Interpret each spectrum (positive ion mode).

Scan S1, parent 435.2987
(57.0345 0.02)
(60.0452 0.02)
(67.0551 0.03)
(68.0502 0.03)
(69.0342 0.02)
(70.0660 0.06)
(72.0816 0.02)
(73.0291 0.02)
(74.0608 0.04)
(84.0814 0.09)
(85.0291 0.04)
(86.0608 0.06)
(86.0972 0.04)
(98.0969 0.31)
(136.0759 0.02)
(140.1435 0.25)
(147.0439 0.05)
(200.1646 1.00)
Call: Low-mass fragments fit 140.1435 C9H18N+, 98.0969 C6H12N+, 86.0608 C4H8NO+, 84.0814 C5H10N+. Energy setting: 27.5.

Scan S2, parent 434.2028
(55.0551 0.03)
(57.0344 0.11) C3H5O+
(60.0453 0.03)
(69.0343 0.03)
(70.0660 0.09)
(71.0500 0.73) C4H7O+
(72.0816 0.04)
(73.0292 0.03)
(75.0449 0.05) C3H7O2+
(83.0499 0.08) C5H7O+
(84.0451 0.03)
(84.0816 0.11)
(85.0291 1.00) C4H5O2+
(86.0972 0.09)
(91.0549 0.21) C7H7+
(97.0290 0.06) C5H5O2+
(111.0443 0.05) C6H7O2+
(120.0811 0.06)
(127.0394 0.03)
(129.0549 0.45) C6H9O3+
(129.1025 0.06)
(145.0499 0.03)
(147.0654 0.25) C6H11O4+
(164.0920 0.07) C6H14NO4+
(284.0639 0.07)
(314.0740 0.07)
(338.0760 0.03)
(416.1076 0.03)
Call: [M+NH4]+ of C19H28O10; a weak lead is CC1OC(OC2C(OCc3ccccc3)OC(CO)C(O)C2O)C(O)C(O)C1O or something close to it. Likely class: Organooxygen compounds. Energy setting: 27.5.
Structure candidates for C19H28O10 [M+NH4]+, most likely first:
- hydrangeifolin I, CC1OC(OCC2OC(OCc3ccccc3)C(O)C(O)C2O)C(O)C(O)C1O 15%
- CC1OC(OC2C(OCc3ccccc3)OC(CO)C(O)C2O)C(O)C(O)C1O 12%
- not listed 73%

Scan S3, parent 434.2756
(67.0550 0.36) C5H7+
(69.0706 0.30) C5H9+
(70.0660 0.92)
(81.0706 1.00) C6H9+
(84.0815 0.92)
(85.0292 0.52) C4H5O2+
(86.0606 0.36)
(86.0971 0.46)
(91.0550 0.37) C7H7+
(93.0705 0.67) C7H9+
(95.0860 0.51) C7H11+
(105.0704 0.60) C8H9+
(107.0860 0.84) C8H11+
(109.1015 0.42) C8H13+
(119.0860 0.62) C9H11+
(121.1013 0.34) C9H13+
(125.0963 0.41) C8H13O+
(127.1118 0.35) C8H15O+
(133.1008 0.48) C10H13+
(135.1171 0.74) C10H15+
(143.1072 0.55) C8H15O2+
(145.1014 0.68) C11H13+
(147.1170 0.31) C11H15+
(161.1327 0.58) C12H17+
(201.1639 0.45) C15H21+
(219.1747 0.69) C15H23O+
(237.1857 0.41) C15H25O2+
(288.0597 0.37)
Call: Tentative composition C21H40NO8+. Energy setting: 27.5.

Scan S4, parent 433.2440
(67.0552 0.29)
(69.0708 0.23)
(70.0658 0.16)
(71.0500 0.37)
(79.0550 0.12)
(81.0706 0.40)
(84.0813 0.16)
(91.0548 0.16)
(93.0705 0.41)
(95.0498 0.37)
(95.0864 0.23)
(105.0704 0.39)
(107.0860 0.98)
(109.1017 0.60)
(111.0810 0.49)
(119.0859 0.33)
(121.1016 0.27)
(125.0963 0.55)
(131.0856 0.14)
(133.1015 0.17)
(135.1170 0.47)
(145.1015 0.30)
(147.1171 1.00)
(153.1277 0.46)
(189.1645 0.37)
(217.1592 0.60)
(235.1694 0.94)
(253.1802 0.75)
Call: Losses from the precursor: C6H12O6 to 253.1802. Low-mass fragments fit 153.1277 C10H17O+, 147.1171 C11H15+, 145.1015 C11H13+, 135.1170 C10H15+, 133.1015 C10H13+, 131.0856 C10H11+, 125.0963 C8H13O+, 121.1016 C9H13+, 119.0859 C9H11+, 111.0810 C7H11O+, 109.1017 C8H13+, 107.0860 C8H11+, 105.0704 C8H9+, 95.0498 C6H7O+, 93.0705 C7H9+, 91.0548 C7H7+, 84.0813 C5H10N+, 81.0706 C6H9+, 79.0550 C6H7+, 70.0658 C4H8N+. Possible markers: 91.0548 (benzyl or tropylium), 84.0813 (lysine or pipecolate immonium), 70.0658 (proline immonium). Energy setting: 27.5.

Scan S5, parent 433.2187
(55.0552 0.04) C4H7+
(70.0659 0.63) C4H8N+
(72.0816 0.33) C4H10N+
(84.0451 0.29) C4H6NO+
(84.0814 0.20) C5H10N+
(86.0971 0.22) C5H12N+
(95.0608 0.08) C5H7N2+
(110.0717 0.04) C5H8N3+
(112.0873 0.15) C5H10N3+
(113.0714 0.04) C5H9N2O+
(115.0869 0.14) C5H11N2O+
(116.0709 0.09) C5H10NO2+
(120.0810 0.32) C8H10N+
(129.0660 0.04) C5H9N2O2+
(129.1023 0.06) C6H13N2O+
(136.0756 0.05) C8H10NO+
(154.0613 0.03) C6H8N3O2+
(159.1128 0.05) C7H15N2O2+
(166.0864 0.06) C9H12NO2+
(181.0972 0.09) C9H13N2O2+
(187.1077 0.07) C8H15N2O3+
(209.0920 0.09) C10H13N2O3+
(247.1297 0.04) C10H19N2O5+
(251.1142 0.05) C11H15N4O3+
(268.1401 0.06)
(271.0602 0.17) C15H11O5+
(286.1509 0.38) C11H20N5O4+
(433.2191 1.00) C20H29N6O5+ (precursor)
Call: C20H29N6O5+; most likely C20H28N6O5 as [M+H]+. No structure assigned. Energy setting: 27.5.
Structure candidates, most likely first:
- N=C(N)NCCCC(NC(=O)C1CCC(=O)N1)C(=O)NC(Cc1ccccc1)C(=O)O as [M+H]+ (in silico) 16%
- Glu-Arg-Phe, NC(N)=NCCCC(NC(=O)C(N)CCC(=O)O)C(=O)NC(Cc1ccccc1)C(=O)O as [M+H-H2O]+ 5%
- not listed 79%

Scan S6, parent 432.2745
(59.0500 0.32) C3H7O+
(91.0548 0.06) C7H7+
(105.0704 0.21) C8H9+
(111.0442 0.05) C6H7O2+
(119.0858 0.07) C9H11+
(131.0855 0.12) C10H11+
(143.0856 0.06) C11H11+
(145.1013 0.07) C11H13+
(155.0855 0.17) C12H11+
(157.1012 0.19) C12H13+
(159.1169 0.22) C12H15+
(169.1011 0.05) C13H13+
(171.1169 0.15) C13H15+
(181.1012 0.08) C14H13+
(183.1167 0.05) C14H15+
(185.1328 0.06) C14H17+
(195.1175 0.08) C15H15+
(209.1331 0.07) C16H17+
(211.1484 0.20) C16H19+
(213.1638 0.21) C16H21+
(227.1791 0.08)
(237.1636 0.17) C18H21+
(255.1743 0.36) C18H23O+
(257.1532 0.08)
(273.1848 0.05) C18H25O2+
(279.1747 0.09)
(297.1852 0.16) C20H25O2+
(315.1956 1.00) C20H27O3+
Call: Tentative composition C25H38NO5+. Energy setting: 27.5.

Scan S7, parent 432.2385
(69.0343 0.07) C4H5O+
(79.0549 0.03)
(83.0499 0.02)
(85.0289 0.03)
(93.0705 0.09) C7H9+
(105.0704 1.00) C8H9+
(111.0446 0.03)
(119.0496 0.03)
(121.0651 0.25) C8H9O+
(129.0549 0.03)
(147.0652 0.04) C6H11O4+
(267.1225 0.05)
(387.1805 0.07) C22H27O6+ (loss of C2H7N)
Call: Tentative composition C24H34NO6+. Energy setting: 27.5.

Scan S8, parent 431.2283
(67.0551 0.37) C5H7+
(71.0500 0.32) C4H7O+
(79.0549 0.14) C6H7+
(81.0706 0.34) C6H9+
(91.0548 0.14) C7H7+
(93.0705 0.34) C7H9+
(95.0498 0.25) C6H7O+
(95.0861 0.18) C7H11+
(98.0971 0.11)
(105.0703 0.35) C8H9+
(107.0860 0.58) C8H11+
(109.1016 1.00) C8H13+
(111.0808 0.11) C7H11O+
(119.0859 0.49) C9H11+
(121.1015 0.29) C9H13+
(125.0964 0.38) C8H13O+
(131.0858 0.13) C10H11+
(133.1014 0.20) C10H13+
(135.1170 0.24) C10H15+
(145.1013 0.27) C11H13+
(147.1169 0.79) C11H15+
(153.1276 0.24) C10H17O+
(159.1169 0.11) C12H15+
(189.1637 0.37) C14H21+
(193.1586 0.15) C13H21O+
(217.1590 0.44) C15H21O+
(235.1693 0.57) C15H23O2+
(253.1799 0.16) C15H25O3+
Call: Tentative composition C21H35O9+. Energy setting: 27.5.

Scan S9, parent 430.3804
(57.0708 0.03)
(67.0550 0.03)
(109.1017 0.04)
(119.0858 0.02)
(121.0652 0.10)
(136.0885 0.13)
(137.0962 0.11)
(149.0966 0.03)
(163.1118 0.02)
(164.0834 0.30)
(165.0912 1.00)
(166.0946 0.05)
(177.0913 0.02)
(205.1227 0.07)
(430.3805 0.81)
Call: Low-mass fragments fit 137.0962 C9H13O+, 121.0652 C8H9O+. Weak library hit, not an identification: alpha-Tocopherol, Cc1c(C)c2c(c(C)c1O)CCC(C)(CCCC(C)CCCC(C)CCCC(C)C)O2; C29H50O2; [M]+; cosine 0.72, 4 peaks. Energy setting: 27.5.

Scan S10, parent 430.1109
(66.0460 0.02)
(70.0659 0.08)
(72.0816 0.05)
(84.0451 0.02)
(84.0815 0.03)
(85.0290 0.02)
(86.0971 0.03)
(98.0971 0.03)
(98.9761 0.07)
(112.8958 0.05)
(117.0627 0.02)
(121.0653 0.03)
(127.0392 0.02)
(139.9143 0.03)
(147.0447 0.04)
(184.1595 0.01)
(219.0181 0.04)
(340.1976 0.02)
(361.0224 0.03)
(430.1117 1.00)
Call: Low-mass fragments fit 127.0392 C6H7O3+, 121.0653 C8H9O+, 98.0971 C6H12N+, 86.0971 C5H12N+, 85.0290 C4H5O2+, 84.0815 C5H10N+, 84.0451 C4H6NO+. Possible markers: 86.0971 (leucine or isoleucine immonium), 84.0815 (lysine or pipecolate immonium), 84.0451 (glutamate or glutamine fragment). Energy setting: 27.5.

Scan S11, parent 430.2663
(55.0551 0.08) C4H7+
(58.0660 0.07) C3H8N+
(70.0660 0.45) C4H8N+
(72.0816 1.00) C4H10N+
(83.0610 0.11) C4H7N2+
(84.0451 0.18) C4H6NO+
(84.0815 0.31) C5H10N+
(85.0292 0.07) C4H5O2+
(86.0971 0.98) C5H12N+
(101.0716 0.06) C4H9N2O+
(120.0812 0.06) C8H10N+
(129.0661 0.07) C5H9N2O2+
(129.1025 0.45) C6H13N2O+
(157.0974 0.13) C7H13N2O2+
(157.1336 0.19) C8H17N2O+
(183.1495 0.06) C10H19N2O+
(185.1287 0.23) C9H17N2O2+
(189.1236 0.07) C8H17N2O3+
(196.1446 0.09) C10H18N3O+
(197.1290 0.08) C10H17N2O2+
(214.1549 0.10) C10H20N3O2+
(228.1344 0.10) C10H18N3O3+
(242.1500 0.26) C11H20N3O3+
(246.1443 0.05)
(313.2231 0.23)
(328.6958 0.11)
(341.2188 0.19) C16H29N4O4+ (loss of C3H7NO2)
(412.2567 0.07) C19H34N5O5+ (loss of H2O)
Call: Tentative composition C19H36N5O6+. Energy setting: 27.5.

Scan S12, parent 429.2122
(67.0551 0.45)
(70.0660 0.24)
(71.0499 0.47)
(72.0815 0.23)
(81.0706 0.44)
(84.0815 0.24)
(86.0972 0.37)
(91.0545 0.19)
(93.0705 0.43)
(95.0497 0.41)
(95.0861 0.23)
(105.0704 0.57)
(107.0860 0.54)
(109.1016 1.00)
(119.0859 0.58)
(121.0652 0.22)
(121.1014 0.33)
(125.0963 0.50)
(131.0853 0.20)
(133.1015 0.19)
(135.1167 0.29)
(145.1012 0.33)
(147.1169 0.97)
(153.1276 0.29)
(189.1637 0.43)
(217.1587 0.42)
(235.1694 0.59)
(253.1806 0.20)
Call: Losses from the precursor: C6H8O6 to 253.1806. Low-mass fragments fit 153.1276 C10H17O+, 147.1169 C11H15+, 145.1012 C11H13+, 133.1015 C10H13+, 125.0963 C8H13O+, 121.1014 C9H13+, 121.0652 C8H9O+, 119.0859 C9H11+, 109.1016 C8H13+, 107.0860 C8H11+, 105.0704 C8H9+, 95.0861 C7H11+, 95.0497 C6H7O+, 93.0705 C7H9+, 91.0545 C7H7+, 86.0972 C5H12N+, 84.0815 C5H10N+, 81.0706 C6H9+, 72.0815 C4H10N+. Possible markers: 91.0545 (benzyl or tropylium), 86.0972 (leucine or isoleucine immonium), 84.0815 (lysine or pipecolate immonium). Energy setting: 27.5.

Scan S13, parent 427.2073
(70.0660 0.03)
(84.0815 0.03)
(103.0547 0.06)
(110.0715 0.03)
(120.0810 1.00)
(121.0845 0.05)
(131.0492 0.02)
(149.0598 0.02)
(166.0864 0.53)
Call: Low-mass fragments fit 120.0810 C8H10N+, 103.0547 C8H7+. Possible markers: 120.0810 (phenylalanine immonium). Energy setting: 27.5.

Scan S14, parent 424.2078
(55.0552 0.04)
(70.0660 0.13) C4H8N+
(72.0816 0.07) C4H10N+
(84.0451 0.22) C4H6NO+
(84.0815 0.16) C5H10N+
(85.0292 0.03)
(86.0609 0.03)
(86.0971 0.50) C5H12N+
(91.0549 0.13) C7H7+
(95.0497 0.06) C6H7O+
(102.0556 0.08) C4H8NO2+
(110.0717 0.04) C5H8N3+
(119.0495 0.12) C8H7O+
(120.0811 0.06) C8H10N+
(129.1024 0.08) C6H13N2O+
(132.1021 0.36) C6H14NO2+
(136.0759 1.00) C8H10NO+
(147.0441 0.13) C9H7O2+
(153.0910 0.03)
(202.0865 0.14) C12H12NO2+
(209.1539 0.15) C13H21O2+
(220.0972 0.05) C12H14NO3+
(247.1081 0.24) C13H15N2O3+
(249.1599 0.06) C14H21N2O2+
(265.1185 0.23) C13H17N2O4+
(275.1025 0.07) C14H15N2O4+
(293.1131 0.07)
(295.1646 0.04)
Call: [M+H]+ of C20H29N3O7; a weak lead is Glu-Leu-Tyr, CC(C)CC(NC(=O)C(N)CCC(=O)O)C(=O)NC(Cc1ccc(O)cc1)C(=O)O or something close to it. Likely class: Polypeptides. Energy setting: 27.5.

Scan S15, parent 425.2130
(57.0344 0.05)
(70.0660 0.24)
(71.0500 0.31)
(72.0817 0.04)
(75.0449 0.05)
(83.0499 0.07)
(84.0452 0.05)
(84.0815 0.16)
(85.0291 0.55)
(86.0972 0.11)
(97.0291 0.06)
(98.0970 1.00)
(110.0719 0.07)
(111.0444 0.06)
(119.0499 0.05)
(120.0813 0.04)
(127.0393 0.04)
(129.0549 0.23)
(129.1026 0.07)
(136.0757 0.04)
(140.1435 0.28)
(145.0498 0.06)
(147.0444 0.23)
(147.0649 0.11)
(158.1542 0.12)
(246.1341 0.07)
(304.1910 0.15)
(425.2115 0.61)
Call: Low-mass fragments fit 158.1542 C9H20NO+, 140.1435 C9H18N+, 129.1026 C6H13N2O+, 129.0549 C6H9O3+, 111.0444 C6H7O2+, 110.0719 C5H8N3+, 98.0970 C6H12N+, 97.0291 C5H5O2+, 86.0972 C5H12N+, 85.0291 C4H5O2+, 84.0815 C5H10N+, 83.0499 C5H7O+. Possible markers: 84.0815 (lysine or pipecolate immonium). Energy setting: 27.5.

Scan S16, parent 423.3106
(55.0551 0.07) C4H7+
(67.0550 0.26) C5H7+
(69.0707 0.08) C5H9+
(79.0550 0.09) C6H7+
(81.0706 0.19) C6H9+
(83.0861 0.04) C6H11+
(91.0548 0.07) C7H7+
(93.0705 0.13) C7H9+
(95.0861 0.14) C7H11+
(105.0704 0.08) C8H9+
(107.0860 0.10) C8H11+
(109.0653 0.12) C7H9O+
(109.1016 0.15) C8H13+
(119.0860 0.08) C9H11+
(121.1016 0.07) C9H13+
(123.0807 0.44) C8H11O+
(133.1013 0.05) C10H13+
(135.0807 0.09) C9H11O+
(135.1166 0.05) C10H15+
(147.1165 0.04) C11H15+
(149.1326 0.05) C11H17+
(159.1169 0.04) C12H15+
(173.1181 0.04) C9H17O3+
(177.1274 0.05) C12H17O+
(179.1431 0.31) C12H19O+
(275.2005 0.06) C18H27O2+
(331.2630 0.31)
(423.3127 1.00) C25H43O5+ (precursor)
Call: C25H43O5+; most likely C25H42O5 as [M+H]+. No structure assigned. Energy setting: 27.5.
Structure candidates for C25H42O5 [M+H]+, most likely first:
- CCCCCc1oc(C=CCCCCCCCCC(=O)OCC(O)CO)c(C)c1C (in silico) 16%
- not listed 84%

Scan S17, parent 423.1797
(61.0115 0.08) C2H5S+
(70.0659 0.11) C4H8N+
(72.0451 0.14) C3H6NO+
(72.0816 0.18) C4H10N+
(78.0379 0.18) C2H8NS+
(84.0815 0.13) C5H10N+
(85.0291 0.10) C4H5O2+
(86.0970 0.10) C5H12N+
(88.0221 0.05) C3H6NS+
(98.0971 0.04) C6H12N+
(99.0446 0.07) C5H7O2+
(102.0377 0.25) C4H8NS+
(103.0394 0.14) C4H7O3+
(109.0286 0.04) C6H5O2+
(120.0480 0.05) C4H10NOS+
(120.0811 0.12) C8H10N+
(126.0552 0.21) C6H8NO2+
(127.0395 0.07) C6H7O3+
(129.1026 0.07) C6H13N2O+
(131.0637 0.13) C5H11N2S+
(132.0479 0.16) C5H10NOS+
(136.0760 0.13) C8H10NO+
(142.0863 0.07) C7H12NO2+
(149.0744 0.54) C5H13N2OS+
(180.0656 0.15) C9H10NO3+
(261.1265 0.04)
(293.1165 1.00)
(405.1700 0.34) C17H29N2O7S+ (loss of H2O)
Call: C17H31N2O8S+; most likely C17H30N2O8S as [M+H]+. No structure assigned. Energy setting: 27.5.

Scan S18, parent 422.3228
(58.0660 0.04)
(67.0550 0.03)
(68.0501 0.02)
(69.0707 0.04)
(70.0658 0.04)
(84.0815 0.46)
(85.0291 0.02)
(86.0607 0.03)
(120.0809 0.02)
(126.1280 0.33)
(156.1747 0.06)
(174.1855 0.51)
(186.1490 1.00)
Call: Low-mass fragments fit 174.1855 C10H24NO+, 156.1747 C10H22N+, 126.1280 C8H16N+, 84.0815 C5H10N+. Possible markers: 84.0815 (lysine or pipecolate immonium). Energy setting: 27.5.

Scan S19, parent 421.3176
(57.0708 0.16) C4H9+
(67.0550 0.02)
(125.0712 0.02)
(126.0551 0.02)
(209.1289 0.07) C11H17N2O2+
(218.1292 0.03)
(275.1756 0.04) C16H23N2O2+
(292.2018 0.04)
(293.1859 0.05)
(302.1866 0.10)
(376.2596 1.00) C21H34N3O3+ (loss of C2H7N)
(421.3170 0.06) C23H41N4O3+ (precursor)
Call: Tentative composition C23H41N4O3+. Energy setting: 27.5.

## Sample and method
Source given for the study: Sedum alfredii
Mass spectrometer: Q Exactive
Project: Reference metabolome of Sedum alfredii, several tissues, redundant spectra removed
